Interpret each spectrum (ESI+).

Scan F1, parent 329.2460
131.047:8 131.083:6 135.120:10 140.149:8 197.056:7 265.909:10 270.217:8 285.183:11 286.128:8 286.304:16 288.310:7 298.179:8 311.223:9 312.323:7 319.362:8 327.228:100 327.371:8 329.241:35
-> Ion formula probably C20H34NaO2+. RT = 645 s

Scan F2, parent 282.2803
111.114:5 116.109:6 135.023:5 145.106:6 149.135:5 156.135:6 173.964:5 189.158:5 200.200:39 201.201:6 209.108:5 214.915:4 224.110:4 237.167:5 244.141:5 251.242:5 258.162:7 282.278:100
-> Ion formula probably C18H36NO+. RT = 676 s

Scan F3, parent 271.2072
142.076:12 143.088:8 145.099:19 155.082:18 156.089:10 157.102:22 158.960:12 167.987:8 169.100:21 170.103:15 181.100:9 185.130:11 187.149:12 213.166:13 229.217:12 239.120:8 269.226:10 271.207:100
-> Ion formula probably C19H27O+. A better scan would help confirm this. RT = 676 s

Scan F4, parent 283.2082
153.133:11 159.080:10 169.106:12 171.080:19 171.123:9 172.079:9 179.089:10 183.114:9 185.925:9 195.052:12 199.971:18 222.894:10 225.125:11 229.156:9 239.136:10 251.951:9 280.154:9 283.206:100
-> Ion formula probably C20H27O+. A better scan would help confirm this. RT = 684 s

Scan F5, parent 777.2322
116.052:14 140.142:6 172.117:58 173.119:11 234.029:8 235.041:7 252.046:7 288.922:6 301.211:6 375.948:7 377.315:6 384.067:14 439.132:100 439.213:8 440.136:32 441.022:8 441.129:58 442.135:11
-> By mass alone: 140.142 C9H18N+. RT = 685 s

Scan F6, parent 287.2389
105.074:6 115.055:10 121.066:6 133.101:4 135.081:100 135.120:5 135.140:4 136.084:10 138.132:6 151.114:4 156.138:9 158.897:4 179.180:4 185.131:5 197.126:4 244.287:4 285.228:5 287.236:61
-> The ion is C20H31O+. A better scan would help confirm this. Confidence 0.92. RT = 703 s.
Fragment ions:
m/z 115.055 C9H7+
m/z 121.066 C8H9O+
m/z 135.081 C9H11O+
m/z 179.180 C13H23+
m/z 185.131 C14H17+
m/z 287.236 C20H31O+ precursor

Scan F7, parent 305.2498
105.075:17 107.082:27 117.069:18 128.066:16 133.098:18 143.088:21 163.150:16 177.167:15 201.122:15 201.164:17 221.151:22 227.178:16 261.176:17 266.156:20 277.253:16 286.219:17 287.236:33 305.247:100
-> The ion is C20H33O2+. RT = 705 s

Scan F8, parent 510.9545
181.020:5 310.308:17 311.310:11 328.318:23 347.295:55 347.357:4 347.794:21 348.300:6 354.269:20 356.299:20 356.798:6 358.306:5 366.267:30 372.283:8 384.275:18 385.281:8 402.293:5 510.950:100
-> Unassigned. RT = 717 s

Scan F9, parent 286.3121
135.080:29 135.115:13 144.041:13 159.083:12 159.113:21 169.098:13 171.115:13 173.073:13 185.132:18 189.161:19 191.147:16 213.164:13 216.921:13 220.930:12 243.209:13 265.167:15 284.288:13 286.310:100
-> Ion formula probably C18H40NO+. A better scan would help confirm this. Some main peaks are unassigned, so the spectrum may be mixed. RT = 732 s

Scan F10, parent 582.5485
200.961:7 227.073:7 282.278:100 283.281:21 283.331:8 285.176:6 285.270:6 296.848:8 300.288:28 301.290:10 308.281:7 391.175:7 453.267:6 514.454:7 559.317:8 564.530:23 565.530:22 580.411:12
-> Probably Cer 36:1;O3, C36H71NO4, as [M+H]+. Confidence 0.75. RT = 735 s.
Fragment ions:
m/z 282.278 C18H36NO+
m/z 300.288 C18H38NO2+
m/z 564.530 C36H70NO3+ (H2O lost)

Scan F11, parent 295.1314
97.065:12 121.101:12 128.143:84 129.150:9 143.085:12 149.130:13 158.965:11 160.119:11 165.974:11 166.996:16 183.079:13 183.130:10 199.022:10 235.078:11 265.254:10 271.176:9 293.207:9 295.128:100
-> By mass alone: 128.143 C8H18N+, 121.101 C9H13+. RT = 737 s

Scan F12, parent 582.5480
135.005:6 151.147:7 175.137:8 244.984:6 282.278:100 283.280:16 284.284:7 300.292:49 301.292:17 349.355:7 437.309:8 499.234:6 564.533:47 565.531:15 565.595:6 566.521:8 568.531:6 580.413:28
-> Probably Cer 36:1;O3, C36H71NO4, as [M+H]+. Confidence 0.75. RT = 737 s.
Fragment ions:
m/z 151.147 C11H19+
m/z 282.278 C18H36NO+
m/z 300.292 C18H38NO2+
m/z 301.292 C22H37+
m/z 564.533 C36H70NO3+ (H2O lost)
m/z 568.531 C35H70NO4+ (CH2 lost)

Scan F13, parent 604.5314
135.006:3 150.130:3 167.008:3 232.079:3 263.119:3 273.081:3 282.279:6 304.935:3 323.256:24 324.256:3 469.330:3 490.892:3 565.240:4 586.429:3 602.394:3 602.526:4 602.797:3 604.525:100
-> The ion is C36H71NNaO4+. Another ion of the same compound would help confirm this. RT = 738 s

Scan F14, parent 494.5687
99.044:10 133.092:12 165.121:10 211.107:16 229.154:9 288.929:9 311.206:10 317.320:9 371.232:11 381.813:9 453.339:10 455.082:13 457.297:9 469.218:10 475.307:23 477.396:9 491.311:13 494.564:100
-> Ion formula probably C34H72N+. A better scan would help confirm this. RT = 739 s

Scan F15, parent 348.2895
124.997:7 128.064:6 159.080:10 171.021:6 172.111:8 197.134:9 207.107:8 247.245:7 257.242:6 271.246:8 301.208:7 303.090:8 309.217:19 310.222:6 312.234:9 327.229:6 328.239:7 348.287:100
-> Ion formula probably C20H39NNaO2+. Another ion of the same compound would help confirm this. RT = 743 s

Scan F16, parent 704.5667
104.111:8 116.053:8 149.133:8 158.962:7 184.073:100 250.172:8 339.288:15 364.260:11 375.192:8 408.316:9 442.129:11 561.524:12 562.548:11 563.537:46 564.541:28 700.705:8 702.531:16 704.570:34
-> Tentatively the lipid PC O-31:1 (C39H78NO7P, [M+H]+). A better scan would help confirm this. Confidence 0.69. RT = 745 s.
Fragment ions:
m/z 149.133 C11H17+
m/z 184.073 C5H15NO4P+
m/z 339.288 C21H39O3+
m/z 561.524 C37H69O3+
m/z 563.537 C37H71O3+

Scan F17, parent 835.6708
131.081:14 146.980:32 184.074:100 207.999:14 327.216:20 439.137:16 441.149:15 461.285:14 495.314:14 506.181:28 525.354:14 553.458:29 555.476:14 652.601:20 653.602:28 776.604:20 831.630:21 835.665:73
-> Probably SM 44:4;O3, C49H93N2O7P, as [M+H-H2O]+. Confidence 0.70. RT = 749 s.
Fragment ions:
m/z 131.081 C5H11N2O2+
m/z 207.999 C5H7NO6P+
m/z 835.665 C49H92N2O6P+ precursor

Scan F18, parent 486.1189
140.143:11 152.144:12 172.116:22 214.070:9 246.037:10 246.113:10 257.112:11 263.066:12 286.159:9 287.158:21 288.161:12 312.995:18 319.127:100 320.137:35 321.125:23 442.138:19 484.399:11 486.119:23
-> Candidate ion formulas, none certain: C19H24N3O10S+ 0.11. By mass alone: 152.144 C10H18N+, 140.143 C9H18N+. RT = 752 s

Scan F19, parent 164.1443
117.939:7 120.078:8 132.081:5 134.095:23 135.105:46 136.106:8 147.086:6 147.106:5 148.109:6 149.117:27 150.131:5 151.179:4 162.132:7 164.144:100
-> The ion is C11H18N+. A better scan would help confirm this. RT = 754 s

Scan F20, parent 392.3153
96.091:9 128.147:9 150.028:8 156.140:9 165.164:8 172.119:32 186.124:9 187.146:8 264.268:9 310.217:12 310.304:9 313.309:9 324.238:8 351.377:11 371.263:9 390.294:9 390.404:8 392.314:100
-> By mass alone: 165.164 C12H21+, 156.140 C9H18NO+. RT = 766 s

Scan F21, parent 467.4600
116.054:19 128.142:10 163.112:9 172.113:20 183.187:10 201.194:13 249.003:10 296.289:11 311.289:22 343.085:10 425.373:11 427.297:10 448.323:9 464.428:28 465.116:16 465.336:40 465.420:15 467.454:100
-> By mass alone: 128.142 C8H18N+. RT = 766 s

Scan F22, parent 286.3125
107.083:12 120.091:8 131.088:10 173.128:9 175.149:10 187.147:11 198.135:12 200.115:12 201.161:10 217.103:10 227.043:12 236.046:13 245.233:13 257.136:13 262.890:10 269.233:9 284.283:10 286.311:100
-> Ion formula probably C18H40NO+. A better scan would help confirm this. RT = 769 s

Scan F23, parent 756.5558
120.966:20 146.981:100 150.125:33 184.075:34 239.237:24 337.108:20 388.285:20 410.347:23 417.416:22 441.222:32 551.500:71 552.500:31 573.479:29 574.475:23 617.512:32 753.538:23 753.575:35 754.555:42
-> Ion formula probably C42H79NO8P+. A better scan would help confirm this. RT = 788 s

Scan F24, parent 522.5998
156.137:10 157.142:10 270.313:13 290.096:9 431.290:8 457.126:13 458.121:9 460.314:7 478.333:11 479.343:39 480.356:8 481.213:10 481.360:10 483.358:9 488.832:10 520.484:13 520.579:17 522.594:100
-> Ion formula probably C36H76N+. RT = 792 s

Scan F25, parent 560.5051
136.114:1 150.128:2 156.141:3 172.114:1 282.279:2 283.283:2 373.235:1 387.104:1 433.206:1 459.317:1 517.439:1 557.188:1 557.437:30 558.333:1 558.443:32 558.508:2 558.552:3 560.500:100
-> Ion formula probably C34H67NNaO3+. Another ion of the same compound would help confirm this. RT = 805 s

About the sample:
Organism or sample type: Fusobacterium nucleatum
Mass spectrometer: maXis
Material: biofilm extract
Dataset: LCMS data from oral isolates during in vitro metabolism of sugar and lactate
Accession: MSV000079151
